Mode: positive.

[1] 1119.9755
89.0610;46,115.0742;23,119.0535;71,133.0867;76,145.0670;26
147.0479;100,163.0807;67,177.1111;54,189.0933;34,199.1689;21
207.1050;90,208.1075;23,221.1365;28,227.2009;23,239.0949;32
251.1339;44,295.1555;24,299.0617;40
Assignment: No annotation. RT 563 s.

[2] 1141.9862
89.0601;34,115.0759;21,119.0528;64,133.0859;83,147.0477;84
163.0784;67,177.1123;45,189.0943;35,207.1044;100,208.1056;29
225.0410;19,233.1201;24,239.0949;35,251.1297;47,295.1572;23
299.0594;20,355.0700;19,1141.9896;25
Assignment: Small ions: 115.0759 C6H11O2+, 89.0601 C4H9O2+. Commonly read as 89.0601 (polyethylene glycol unit), though other structures fit. RT 561 s.

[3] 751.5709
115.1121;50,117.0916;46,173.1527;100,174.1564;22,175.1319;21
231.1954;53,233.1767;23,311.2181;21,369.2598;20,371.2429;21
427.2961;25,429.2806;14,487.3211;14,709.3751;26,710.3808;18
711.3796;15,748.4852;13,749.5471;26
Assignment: Small ions: 117.0916 C6H13O2+, 115.1121 C7H15O+. RT 558 s.

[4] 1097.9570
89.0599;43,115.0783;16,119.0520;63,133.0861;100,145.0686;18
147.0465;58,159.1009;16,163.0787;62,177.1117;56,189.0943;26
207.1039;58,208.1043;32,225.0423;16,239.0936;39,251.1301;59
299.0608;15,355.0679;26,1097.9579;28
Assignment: Small ions: 89.0599 C4H9O2+. Commonly read as 89.0599 (polyethylene glycol unit), though other structures fit. RT 586 s.

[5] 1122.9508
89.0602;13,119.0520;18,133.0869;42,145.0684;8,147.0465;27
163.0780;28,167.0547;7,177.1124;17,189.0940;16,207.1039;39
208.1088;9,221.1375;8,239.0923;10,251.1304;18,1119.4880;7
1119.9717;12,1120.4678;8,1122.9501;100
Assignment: Small ions: 89.0602 C4H9O2+. Commonly read as 89.0602 (polyethylene glycol unit), though other structures fit. RT 590 s.

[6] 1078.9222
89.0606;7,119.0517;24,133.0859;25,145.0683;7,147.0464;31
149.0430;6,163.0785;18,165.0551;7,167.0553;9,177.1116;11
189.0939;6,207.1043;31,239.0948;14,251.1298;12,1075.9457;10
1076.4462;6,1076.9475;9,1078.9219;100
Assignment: Small ions: 89.0606 C4H9O2+. Commonly read as 89.0606 (polyethylene glycol unit), though other structures fit. RT 586 s.

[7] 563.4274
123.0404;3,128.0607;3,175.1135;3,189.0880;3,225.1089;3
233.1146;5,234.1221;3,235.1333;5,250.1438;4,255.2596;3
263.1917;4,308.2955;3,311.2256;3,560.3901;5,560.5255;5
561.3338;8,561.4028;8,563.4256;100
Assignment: Tentative composition C32H60NaO6+. A better scan would help confirm this. RT 557 s.

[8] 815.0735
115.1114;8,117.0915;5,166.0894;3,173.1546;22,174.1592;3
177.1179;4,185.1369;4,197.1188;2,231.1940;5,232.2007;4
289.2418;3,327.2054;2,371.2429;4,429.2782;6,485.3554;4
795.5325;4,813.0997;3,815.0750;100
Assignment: Small ions: 173.1546 C10H21O2+, 117.0915 C6H13O2+. RT 581 s.

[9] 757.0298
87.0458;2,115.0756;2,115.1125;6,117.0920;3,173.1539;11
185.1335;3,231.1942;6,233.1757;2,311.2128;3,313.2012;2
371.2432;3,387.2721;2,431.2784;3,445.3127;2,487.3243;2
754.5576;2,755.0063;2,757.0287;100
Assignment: Small ions: 117.0920 C6H13O2+, 115.1125 C7H15O+. RT 556 s.

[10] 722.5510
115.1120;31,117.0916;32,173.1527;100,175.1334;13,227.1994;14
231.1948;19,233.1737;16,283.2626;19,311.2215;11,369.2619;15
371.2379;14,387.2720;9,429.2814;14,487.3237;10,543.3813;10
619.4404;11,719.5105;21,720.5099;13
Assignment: Small ions: 117.0916 C6H13O2+, 115.1120 C7H15O+. RT 547 s.

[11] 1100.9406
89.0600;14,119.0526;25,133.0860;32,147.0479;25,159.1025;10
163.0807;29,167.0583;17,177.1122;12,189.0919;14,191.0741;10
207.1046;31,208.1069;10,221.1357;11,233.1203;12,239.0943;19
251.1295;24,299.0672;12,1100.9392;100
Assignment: Small ions: 159.1025 C8H15O3+, 89.0600 C4H9O2+. Commonly read as 89.0600 (polyethylene glycol unit), though other structures fit. RT 567 s.

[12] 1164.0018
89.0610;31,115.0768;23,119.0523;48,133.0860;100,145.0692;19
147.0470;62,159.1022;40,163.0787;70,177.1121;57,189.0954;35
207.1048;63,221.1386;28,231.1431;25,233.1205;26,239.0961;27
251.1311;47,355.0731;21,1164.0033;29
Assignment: Small ions: 159.1022 C8H15O3+. RT 552 s.

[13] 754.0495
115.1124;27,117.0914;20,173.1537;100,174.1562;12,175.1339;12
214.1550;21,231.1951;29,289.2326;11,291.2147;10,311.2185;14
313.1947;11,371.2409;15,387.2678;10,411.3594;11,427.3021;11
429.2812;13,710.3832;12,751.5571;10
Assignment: Small ions: 117.0914 C6H13O2+, 115.1124 C7H15O+. RT 556 s.

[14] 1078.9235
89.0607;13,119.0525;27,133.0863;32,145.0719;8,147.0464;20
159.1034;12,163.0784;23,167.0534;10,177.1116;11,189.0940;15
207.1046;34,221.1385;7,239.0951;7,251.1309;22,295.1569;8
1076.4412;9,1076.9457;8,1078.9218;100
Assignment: Small ions: 89.0607 C4H9O2+. Commonly read as 89.0607 (polyethylene glycol unit), though other structures fit. RT 575 s.

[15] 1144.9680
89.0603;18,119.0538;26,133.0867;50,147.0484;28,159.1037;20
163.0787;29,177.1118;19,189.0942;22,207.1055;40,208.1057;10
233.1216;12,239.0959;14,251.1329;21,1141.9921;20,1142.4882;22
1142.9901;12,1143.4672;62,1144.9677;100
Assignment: Small ions: 89.0603 C4H9O2+. Commonly read as 89.0603 (polyethylene glycol unit), though other structures fit. RT 581 s.

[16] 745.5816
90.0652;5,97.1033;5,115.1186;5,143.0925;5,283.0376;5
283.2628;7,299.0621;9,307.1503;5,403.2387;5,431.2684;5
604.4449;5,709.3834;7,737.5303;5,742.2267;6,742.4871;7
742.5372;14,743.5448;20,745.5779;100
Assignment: Tentative composition C40H82NaO10+. This ion alone may not settle the call. RT 565 s.

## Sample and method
Organism or sample type: Homo sapiens
Acquired on: maXis
Extract: methanol 100%
Material: face skin swab
Time: clinic visit
Method: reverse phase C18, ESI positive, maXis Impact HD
Side: Right
Clinical group: transplant recipients, chronic illness
Treatment: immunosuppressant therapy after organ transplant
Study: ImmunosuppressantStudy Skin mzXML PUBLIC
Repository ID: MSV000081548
